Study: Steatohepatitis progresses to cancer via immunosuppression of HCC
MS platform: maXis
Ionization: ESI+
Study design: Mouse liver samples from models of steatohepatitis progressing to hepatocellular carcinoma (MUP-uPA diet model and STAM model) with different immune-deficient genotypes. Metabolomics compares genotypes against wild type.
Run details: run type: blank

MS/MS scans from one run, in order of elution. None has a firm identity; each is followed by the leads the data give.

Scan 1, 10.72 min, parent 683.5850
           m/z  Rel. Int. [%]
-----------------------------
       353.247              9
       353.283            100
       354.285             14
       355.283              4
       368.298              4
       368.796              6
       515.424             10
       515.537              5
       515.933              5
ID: Candidate ion formulas, none certain: C40H80N2O4P+ (score 0.09, explains 69%). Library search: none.

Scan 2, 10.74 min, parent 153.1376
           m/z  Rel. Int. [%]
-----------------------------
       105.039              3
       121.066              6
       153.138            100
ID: Tentative composition C9H17N2+. This scan alone may not settle the call.

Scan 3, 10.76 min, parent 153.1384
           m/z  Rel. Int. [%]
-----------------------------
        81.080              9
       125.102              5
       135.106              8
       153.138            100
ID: Tentative composition C9H17N2+.
